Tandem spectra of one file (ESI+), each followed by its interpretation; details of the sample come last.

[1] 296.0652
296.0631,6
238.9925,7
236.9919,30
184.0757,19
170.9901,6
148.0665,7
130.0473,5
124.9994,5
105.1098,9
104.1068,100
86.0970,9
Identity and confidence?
Likely Glycero-3-phosphocholine, C[N+](C)(C)CCOP(=O)([O-])OCC(O)CO (C8H20NO6P, [M+K]+). Observed at 0.2 min.
Chance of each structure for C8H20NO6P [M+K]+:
- Glycero-3-phosphocholine, C[N+](C)(C)CCOP(=O)([O-])OCC(O)CO (0.84)
- something else (0.16)
Peaks:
- 86.0970 C5H12N+
- 104.1068 C5H14NO+ choline
- 236.9919 C5H11KO6P+
- 296.0631 precursor

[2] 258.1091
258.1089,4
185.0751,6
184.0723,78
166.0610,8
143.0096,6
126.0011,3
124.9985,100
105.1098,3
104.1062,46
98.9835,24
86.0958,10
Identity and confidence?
Tentative composition C8H21NO6P+. A better scan would help confirm this. Observed at 0.3 min.

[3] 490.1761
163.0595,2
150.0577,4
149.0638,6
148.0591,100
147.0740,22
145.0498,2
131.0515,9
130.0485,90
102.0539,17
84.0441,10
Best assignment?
Probably not a sample metabolite as such: magnesium adduct ion, MgC17H30N4O11+. Observed at 0.3 min.

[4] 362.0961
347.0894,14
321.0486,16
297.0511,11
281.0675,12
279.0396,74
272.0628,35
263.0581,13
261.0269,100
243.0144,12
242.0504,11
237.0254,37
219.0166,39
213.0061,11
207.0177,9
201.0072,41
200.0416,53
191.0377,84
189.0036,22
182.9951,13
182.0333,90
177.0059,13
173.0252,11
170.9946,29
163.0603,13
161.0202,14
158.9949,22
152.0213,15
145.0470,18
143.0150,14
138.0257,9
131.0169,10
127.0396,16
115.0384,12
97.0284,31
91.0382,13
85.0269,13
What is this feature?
Precursor loses C6H12O6 to 182.0333. Low-mass fragments fit 127.0396 C6H7O3+, 115.0384 C5H7O3+, 97.0284 C5H5O2+, 91.0382 C3H7O3+. Observed at 0.3 min.

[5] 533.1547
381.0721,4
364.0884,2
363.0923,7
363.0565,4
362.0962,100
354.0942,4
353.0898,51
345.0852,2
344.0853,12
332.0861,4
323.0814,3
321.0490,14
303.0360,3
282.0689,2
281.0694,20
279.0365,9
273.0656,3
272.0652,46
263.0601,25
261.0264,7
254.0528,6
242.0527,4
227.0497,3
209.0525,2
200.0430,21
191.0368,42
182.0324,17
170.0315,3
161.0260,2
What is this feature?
Formula candidates: C20H29N4O11S+, score 0.15. Precursor loses C6H12O6 to 353.0898. Observed at 0.4 min.

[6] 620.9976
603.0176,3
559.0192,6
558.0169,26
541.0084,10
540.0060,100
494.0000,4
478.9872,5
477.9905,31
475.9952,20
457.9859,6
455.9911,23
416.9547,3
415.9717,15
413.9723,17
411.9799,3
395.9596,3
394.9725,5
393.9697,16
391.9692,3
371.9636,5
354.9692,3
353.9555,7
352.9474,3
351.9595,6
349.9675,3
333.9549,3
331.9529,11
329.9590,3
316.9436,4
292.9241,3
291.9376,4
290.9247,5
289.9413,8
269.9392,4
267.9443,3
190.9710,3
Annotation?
Likely inorganic or metal-containing ion. Observed at 3.1 min.

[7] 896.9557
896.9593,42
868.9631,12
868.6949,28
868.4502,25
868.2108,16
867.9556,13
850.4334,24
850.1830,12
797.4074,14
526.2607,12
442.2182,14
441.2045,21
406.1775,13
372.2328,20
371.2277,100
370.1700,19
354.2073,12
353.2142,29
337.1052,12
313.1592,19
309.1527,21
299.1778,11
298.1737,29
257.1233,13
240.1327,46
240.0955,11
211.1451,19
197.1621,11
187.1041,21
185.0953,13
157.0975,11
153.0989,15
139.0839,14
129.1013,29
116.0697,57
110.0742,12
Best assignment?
Precursor loses CO to 868.9631. Low-mass fragments fit 116.0697 C5H10NO2+. Observed at 3.4 min.

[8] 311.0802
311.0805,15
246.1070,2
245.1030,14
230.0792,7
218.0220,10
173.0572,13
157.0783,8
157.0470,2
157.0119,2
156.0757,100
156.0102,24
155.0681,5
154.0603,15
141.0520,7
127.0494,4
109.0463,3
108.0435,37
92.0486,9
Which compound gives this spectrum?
Likely Sulfadimethoxine, COc1cc(NS(=O)(=O)c2ccc(N)cc2)nc(OC)n1 (C12H14N4O4S, [M+H]+). Observed at 3.8 min.

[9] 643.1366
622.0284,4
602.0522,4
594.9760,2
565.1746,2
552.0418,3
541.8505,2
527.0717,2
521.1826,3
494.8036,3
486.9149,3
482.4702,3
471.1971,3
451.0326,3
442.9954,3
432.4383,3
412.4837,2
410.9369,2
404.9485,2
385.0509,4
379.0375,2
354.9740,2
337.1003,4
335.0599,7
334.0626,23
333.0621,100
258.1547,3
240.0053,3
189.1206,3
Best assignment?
Tentative composition C24H28N8NaO8S2+. Observed at 3.9 min.

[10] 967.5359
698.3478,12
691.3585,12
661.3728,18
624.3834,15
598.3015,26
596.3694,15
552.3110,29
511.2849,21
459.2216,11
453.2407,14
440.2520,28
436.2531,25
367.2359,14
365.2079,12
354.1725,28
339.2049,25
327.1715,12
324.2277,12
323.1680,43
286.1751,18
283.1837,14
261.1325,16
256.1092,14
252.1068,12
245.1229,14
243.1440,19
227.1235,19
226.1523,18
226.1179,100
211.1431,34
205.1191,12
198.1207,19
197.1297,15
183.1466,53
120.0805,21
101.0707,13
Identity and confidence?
Low-mass fragments fit 120.0805 C8H10N+, 101.0707 C4H9N2O+. Possible markers: 120.0805 (phenylalanine immonium). Observed at 5.1 min.

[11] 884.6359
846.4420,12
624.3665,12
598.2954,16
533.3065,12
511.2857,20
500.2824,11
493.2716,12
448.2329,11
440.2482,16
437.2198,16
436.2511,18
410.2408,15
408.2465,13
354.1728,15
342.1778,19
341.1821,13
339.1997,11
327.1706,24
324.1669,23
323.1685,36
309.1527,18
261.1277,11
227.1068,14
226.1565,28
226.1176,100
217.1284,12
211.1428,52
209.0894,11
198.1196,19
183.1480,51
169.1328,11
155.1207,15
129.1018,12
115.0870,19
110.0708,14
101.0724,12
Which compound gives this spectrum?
Low-mass fragments fit 115.0870 C5H11N2O+, 110.0708 C5H8N3+. Observed at 5.1 min.

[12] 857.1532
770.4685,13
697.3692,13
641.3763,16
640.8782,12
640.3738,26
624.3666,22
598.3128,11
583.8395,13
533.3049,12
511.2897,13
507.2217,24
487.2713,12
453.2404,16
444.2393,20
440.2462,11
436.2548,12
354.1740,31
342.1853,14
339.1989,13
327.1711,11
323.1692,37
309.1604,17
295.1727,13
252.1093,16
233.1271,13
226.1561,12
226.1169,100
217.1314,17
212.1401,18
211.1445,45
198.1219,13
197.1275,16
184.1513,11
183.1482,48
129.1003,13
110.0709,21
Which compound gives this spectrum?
Low-mass fragments fit 110.0709 C5H8N3+. Possible markers: 110.0709 (histidine immonium). Observed at 5.1 min.

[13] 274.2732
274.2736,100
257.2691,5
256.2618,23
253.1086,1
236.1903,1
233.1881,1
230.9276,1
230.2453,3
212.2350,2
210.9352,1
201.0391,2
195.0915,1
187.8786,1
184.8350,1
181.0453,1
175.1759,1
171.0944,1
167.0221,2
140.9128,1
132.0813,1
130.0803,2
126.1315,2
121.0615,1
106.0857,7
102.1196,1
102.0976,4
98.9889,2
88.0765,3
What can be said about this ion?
Tentative composition C16H36NO2+. Observed at 5.3 min.

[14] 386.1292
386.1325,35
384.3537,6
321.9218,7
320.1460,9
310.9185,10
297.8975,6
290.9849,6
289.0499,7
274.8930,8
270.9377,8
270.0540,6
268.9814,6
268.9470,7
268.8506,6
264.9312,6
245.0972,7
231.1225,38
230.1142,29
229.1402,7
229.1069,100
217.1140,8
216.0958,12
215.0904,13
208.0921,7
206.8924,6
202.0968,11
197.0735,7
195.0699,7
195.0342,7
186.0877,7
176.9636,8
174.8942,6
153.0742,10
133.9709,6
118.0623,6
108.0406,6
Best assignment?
Tentative composition C18H20N5O3S+. Observed at 5.3 min.

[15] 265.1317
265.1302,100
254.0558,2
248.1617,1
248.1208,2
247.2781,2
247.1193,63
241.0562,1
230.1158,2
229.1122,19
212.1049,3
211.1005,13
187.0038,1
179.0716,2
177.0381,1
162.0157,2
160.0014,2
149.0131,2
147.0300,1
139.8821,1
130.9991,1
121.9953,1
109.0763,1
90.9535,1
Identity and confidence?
Formula candidates: C10H22N2O4P+, score 0.44. Precursor loses 3 H2O to 211.1005. Observed at 6.1 min.

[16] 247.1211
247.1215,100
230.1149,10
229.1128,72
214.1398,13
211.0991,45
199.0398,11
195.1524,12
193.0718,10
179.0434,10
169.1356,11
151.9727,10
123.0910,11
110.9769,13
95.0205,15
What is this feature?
Precursor loses 2 H2O to 211.0991. Low-mass fragments fit 123.0910 C7H11N2+. Observed at 6.1 min.

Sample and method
Source: Homo sapiens
Instrument: maXis
Study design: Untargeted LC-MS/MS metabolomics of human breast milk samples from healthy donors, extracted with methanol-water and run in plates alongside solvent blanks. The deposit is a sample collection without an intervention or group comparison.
Run details: extract: methanol-water (4:1); material: breast milk; clinical group: healthy; method: positive ESI, C18 RP-UPLC, maXis Impact, 10 uL injection
Tags: breast milk, GNPS, SEED CMI
Repository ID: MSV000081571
